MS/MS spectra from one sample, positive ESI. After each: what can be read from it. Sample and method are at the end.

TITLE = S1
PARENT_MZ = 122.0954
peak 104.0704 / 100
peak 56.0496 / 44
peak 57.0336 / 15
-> Small ions: 56.0496 C3H6N+. It comes off at 27 s.

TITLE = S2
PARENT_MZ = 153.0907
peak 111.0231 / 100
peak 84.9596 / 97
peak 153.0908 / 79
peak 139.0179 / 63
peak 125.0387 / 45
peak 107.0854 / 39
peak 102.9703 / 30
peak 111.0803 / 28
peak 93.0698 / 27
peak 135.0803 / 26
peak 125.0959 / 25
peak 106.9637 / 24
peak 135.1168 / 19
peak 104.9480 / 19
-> Precursor loses H2O to 135.0803, C2H2O to 111.0803, CH2O2 to 107.0854, C2H4O2 to 93.0698. Composition C9H13O2+; not identified further. It comes off at 70 s.

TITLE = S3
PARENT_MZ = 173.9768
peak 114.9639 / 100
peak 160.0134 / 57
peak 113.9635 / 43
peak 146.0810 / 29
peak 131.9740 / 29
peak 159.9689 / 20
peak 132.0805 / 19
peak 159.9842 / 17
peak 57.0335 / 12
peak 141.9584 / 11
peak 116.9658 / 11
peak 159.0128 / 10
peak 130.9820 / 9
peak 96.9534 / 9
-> Likely inorganic or metal-containing ion. It comes off at 104 s.

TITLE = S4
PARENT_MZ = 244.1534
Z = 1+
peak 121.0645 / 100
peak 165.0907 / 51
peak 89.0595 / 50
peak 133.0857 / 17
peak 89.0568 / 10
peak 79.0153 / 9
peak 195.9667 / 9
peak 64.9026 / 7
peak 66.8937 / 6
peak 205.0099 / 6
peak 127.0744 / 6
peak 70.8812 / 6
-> Fragments: 165.0907 C10H13O2+, 133.0857 C6H13O3+, 121.0645 C8H9O+, 89.0595 C4H9O2+. Tentatively 2-[2-(2-phenoxyethoxy)ethoxy]ethanol, OCCOCCOCCOc1ccccc1 or a related isomer (C12H18O4, [M+NH4]+). Class: Phenol ethers. It comes off at 257 s.
Candidates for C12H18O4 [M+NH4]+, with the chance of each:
  2-[2-(2-phenoxyethoxy)ethoxy]ethanol, OCCOCCOCCOc1ccccc1, p=0.41
  other, p=0.59

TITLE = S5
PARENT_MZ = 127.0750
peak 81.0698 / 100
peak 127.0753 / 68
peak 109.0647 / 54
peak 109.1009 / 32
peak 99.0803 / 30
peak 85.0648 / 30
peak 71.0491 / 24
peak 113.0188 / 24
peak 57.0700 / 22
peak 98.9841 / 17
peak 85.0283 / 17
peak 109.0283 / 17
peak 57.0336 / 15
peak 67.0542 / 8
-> Precursor loses H2O to 109.0647, CO to 99.0803, C2H2O to 85.0648, CH2O2 to 81.0698. Likely formula C7H10O2 ([M+H]+, ion C7H11O2+). It comes off at 272 s.
Candidates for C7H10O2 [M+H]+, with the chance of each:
  5-methylhex-4-ene-2,3-dione, CC(=O)C(=O)C=C(C)C, p=0.12
  2-oxohept-3-enal, CCCC=CC(=O)C=O, p=0.06
  CC1CC(C)C(=O)C1=O, p=0.06
  2-methylhex-2-enedial, CC(C=O)=CCCC=O, p=0.05
  other, p=0.71

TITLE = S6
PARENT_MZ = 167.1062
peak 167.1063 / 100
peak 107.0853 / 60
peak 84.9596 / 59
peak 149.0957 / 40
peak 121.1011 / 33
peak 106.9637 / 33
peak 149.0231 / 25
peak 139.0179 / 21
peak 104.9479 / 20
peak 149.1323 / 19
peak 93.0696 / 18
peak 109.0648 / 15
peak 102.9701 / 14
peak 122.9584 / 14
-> Precursor loses H2O to 149.0957, CH2O2 to 121.1011, C2H4O2 to 107.0853. Composition C10H15O2+; not identified further. This ion alone may not settle the call. It comes off at 292 s.

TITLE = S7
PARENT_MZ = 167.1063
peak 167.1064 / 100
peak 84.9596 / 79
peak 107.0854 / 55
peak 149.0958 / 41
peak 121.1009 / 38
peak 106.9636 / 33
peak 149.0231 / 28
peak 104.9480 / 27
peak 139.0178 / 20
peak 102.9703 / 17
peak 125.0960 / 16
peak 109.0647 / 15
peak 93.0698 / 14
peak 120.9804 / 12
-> Precursor loses H2O to 149.0958, C2H2O to 125.0960, CH2O2 to 121.1009, C2H4O2 to 107.0854. Composition C10H15O2+; not identified further. This ion alone may not settle the call. It comes off at 315 s.

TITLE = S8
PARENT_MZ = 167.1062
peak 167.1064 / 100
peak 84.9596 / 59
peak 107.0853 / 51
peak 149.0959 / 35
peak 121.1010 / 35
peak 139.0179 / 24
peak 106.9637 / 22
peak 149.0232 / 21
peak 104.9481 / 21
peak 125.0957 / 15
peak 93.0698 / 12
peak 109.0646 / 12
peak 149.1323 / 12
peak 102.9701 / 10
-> Precursor loses H2O to 149.0959, C2H2O to 125.0957, CH2O2 to 121.1010, C2H4O2 to 107.0853. Composition C10H15O2+; not identified further. This ion alone may not settle the call. It comes off at 369 s.

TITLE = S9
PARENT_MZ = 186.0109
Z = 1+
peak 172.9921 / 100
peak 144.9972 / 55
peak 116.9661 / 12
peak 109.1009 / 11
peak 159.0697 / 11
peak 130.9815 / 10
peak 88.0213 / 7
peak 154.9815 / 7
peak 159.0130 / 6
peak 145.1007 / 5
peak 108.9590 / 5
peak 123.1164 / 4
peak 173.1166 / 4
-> Unknown. It comes off at 479 s.

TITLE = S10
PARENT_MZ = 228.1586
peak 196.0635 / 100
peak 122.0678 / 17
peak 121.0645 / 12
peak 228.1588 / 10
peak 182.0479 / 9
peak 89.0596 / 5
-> Small ions: 89.0596 C4H9O2+. It comes off at 506 s.

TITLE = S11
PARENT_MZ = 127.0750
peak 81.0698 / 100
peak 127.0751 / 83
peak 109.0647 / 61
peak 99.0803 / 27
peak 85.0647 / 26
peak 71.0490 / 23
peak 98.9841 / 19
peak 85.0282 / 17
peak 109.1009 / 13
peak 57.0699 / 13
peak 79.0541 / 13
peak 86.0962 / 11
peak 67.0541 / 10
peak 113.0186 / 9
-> Precursor loses H2O to 109.0647, CO to 99.0803, C2H2O to 85.0647, CH2O2 to 81.0698. Small ions: 109.0647 C7H9O+, 99.0803 C6H11O+, 81.0698 C6H9+. It comes off at 694 s.

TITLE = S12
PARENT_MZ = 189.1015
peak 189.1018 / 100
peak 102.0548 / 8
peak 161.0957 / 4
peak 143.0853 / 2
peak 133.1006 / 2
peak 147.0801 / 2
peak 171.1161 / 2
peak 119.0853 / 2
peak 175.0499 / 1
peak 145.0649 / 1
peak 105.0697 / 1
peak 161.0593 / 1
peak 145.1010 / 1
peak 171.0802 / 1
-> Ion formula probably C11H13N2O+. A better scan would help confirm this. It comes off at 711 s.

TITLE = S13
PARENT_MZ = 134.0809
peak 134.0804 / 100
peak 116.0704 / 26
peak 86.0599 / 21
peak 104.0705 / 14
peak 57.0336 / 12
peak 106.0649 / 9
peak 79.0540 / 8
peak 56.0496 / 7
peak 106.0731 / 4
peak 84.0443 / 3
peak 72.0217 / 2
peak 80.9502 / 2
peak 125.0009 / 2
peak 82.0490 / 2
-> Precursor loses H2O to 116.0704, CH2O to 104.0705. Small ions: 116.0704 C5H10NO2+, 104.0705 C4H10NO2+, 86.0599 C4H8NO+. Formula candidates: C5H12NO3+ (score 0.95, explains 59%). The first would be C5H11NO3 as [M+H]+. It comes off at 764 s.

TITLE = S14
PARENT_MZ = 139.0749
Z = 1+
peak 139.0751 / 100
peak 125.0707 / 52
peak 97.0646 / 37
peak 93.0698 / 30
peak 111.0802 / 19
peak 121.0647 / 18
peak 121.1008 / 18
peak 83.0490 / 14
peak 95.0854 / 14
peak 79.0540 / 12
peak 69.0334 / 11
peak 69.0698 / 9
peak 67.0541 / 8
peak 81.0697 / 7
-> Precursor loses H2O to 121.0647, CO to 111.0802, C2H2O to 97.0646, CH2O2 to 93.0698. Fragment formulas: 121.0647 C8H9O+, 111.0802 C7H11O+, 97.0646 C6H9O+, 93.0698 C7H9+. Composition C8H11O2+; not identified further. It comes off at 775 s.
Candidates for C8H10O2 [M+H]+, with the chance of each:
  4-Hydroxyphenylethanol, OCCc1ccc(O)cc1, p=0.16
  [(E)-hex-2-en-4-ynyl] acetate, CC#CC=CCOC(C)=O, p=0.04
  octa-4,6-diene-2,3-dione, CC=CC=CC(=O)C(C)=O, p=0.04
  [(2E)-penta-2,4-dienyl] prop-2-enoate, C=CC=CCOC(=O)C=C, p=0.03
  other, p=0.73

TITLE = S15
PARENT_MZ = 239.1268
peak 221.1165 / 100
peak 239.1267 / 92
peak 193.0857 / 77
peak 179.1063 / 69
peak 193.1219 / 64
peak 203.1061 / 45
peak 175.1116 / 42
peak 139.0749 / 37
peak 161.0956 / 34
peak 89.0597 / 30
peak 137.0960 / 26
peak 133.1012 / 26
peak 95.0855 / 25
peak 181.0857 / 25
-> Precursor loses H2O to 221.1165, CH2O2 to 193.1219, C2H6O to 193.0857, C2H4O2 to 179.1063. Likely formula C13H18O4 ([M+H]+, ion C13H19O4+). It comes off at 793 s.

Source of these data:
Instrument: Q Exactive HF
Study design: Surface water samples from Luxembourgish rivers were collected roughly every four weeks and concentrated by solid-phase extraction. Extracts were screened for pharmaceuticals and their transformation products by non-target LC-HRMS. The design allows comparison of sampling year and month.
Material: river surface water
Setting: river, Luxembourg monitoring
Method: LC-HRMS Q Exactive HF, positive mode
Extract: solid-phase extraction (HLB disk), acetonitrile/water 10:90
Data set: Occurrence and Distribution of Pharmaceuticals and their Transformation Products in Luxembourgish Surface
